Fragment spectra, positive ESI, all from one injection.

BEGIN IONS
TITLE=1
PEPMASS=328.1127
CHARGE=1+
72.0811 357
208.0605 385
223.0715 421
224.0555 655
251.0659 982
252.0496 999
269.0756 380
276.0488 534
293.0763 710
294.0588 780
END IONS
Reads as metal adduct ion. Estimated probability 0.56. Elutes at 0.4 min.

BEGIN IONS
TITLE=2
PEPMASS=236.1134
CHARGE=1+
60.0449 183 C2H6NO+
84.0445 350 C4H6NO+
126.0550 999 C6H8NO2+
138.0550 614 C7H8NO2+
144.0656 598 C6H10NO3+
146.0601 260 C9H8NO+
168.0656 161 C8H10NO3+
186.0761 370 C8H12NO4+
190.1438 201
204.0870 259 C8H14NO5+
END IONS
[M+H]+ of C9H17NO6; probably Methyl 2-acetamido-2-deoxy-glucopyranoside, COC1OC(CO)C(O)C(O)C1NC(C)=O or a near isomer. Class: Organooxygen compounds. Estimated probability 0.82. Elutes at 0.4 min.
Candidates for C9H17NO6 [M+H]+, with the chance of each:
- Methyl 2-acetamido-2-deoxy-glucopyranoside, COC1OC(CO)C(O)C(O)C1NC(C)=O, p=29%
- COC1OC(CO)C(O)C(NC(C)=O)C1O, p=4%
- COC1OC(C(O)CO)C(O)C1NC(C)=O, p=3%
- none of these, p=64%

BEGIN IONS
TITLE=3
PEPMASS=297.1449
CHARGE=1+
70.0655 272 C4H8N+
84.0809 907 C5H10N+
86.0966 381 C5H12N+
130.0863 331 C6H12NO2+
136.0618 999
136.0756 271 C8H10NO+
138.0551 331 C7H8NO2+
152.0567 655
253.1540 407 C13H21N2O3+
297.1455 920 C14H21N2O5+ (precursor)
END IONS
Likely formula C14H20N2O5 ([M+H]+, ion C14H21N2O5+). Estimated probability 0.73. Elutes at 0.4 min.

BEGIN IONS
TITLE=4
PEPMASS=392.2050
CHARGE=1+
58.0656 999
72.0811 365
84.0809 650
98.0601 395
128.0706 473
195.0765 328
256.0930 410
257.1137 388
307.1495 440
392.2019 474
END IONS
By mass alone: 84.0809 C5H10N+, 72.0811 C4H10N+, 58.0656 C3H8N+. Often a marker: 84.0809 (lysine or pipecolate immonium); isomers are possible. No confident formula. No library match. Elutes at 0.4 min.

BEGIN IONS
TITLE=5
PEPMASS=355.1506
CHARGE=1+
84.0810 652 C5H10N+
86.0966 574 C5H12N+
110.0714 279
128.0707 240 C6H10NO2+
130.0864 341 C6H12NO2+
132.1020 423 C6H14NO2+
136.0757 214 C8H10NO+
156.0769 214
293.1131 232 C14H17N2O5+
355.1515 999 C16H23N2O7+ (precursor)
END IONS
Best ion formula, uncertain: C16H23N2O7+. This ion alone may not settle the call. Estimated probability 0.58. Elutes at 0.4 min.

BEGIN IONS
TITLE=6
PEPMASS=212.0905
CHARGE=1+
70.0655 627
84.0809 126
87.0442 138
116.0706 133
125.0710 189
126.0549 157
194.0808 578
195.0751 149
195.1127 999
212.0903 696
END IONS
Precursor loses H2O to 194.0808. By mass alone: 116.0706 C5H10NO2+, 87.0442 C4H7O2+, 84.0809 C5H10N+, 70.0655 C4H8N+. Often a marker: 70.0655 (proline immonium); isomers are possible. No confident formula. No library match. Elutes at 0.4 min.

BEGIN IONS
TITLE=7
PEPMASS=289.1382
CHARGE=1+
70.0655 764 C4H8N+
72.0811 507 C4H10N+
84.0809 461 C5H10N+
86.0966 596 C5H12N+
175.1193 436
198.0761 532 C9H12NO4+
208.0969 425 C11H14NO3+
236.0919 723 C12H14NO4+
254.1023 999 C12H16NO5+
272.1124 593 C12H18NO6+
END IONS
Likely formula C12H20N2O6 ([M+H]+, ion C12H21N2O6+). Estimated probability 0.73. Elutes at 0.4 min.

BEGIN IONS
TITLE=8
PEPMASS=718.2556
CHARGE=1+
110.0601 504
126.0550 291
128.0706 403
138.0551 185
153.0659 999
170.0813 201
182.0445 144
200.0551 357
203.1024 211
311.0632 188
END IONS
By mass alone: 138.0551 C7H8NO2+. No confident formula. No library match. Elutes at 0.4 min.

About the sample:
Source: Mus musculus
Acquired on: Q Exactive
Preparation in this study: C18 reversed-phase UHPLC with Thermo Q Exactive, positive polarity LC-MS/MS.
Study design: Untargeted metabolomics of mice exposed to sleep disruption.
Treatment: sleep disruption (group not specified)
Method: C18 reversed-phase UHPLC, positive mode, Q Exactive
Strain: C57BL/6N
Project: ONR MouseStudy
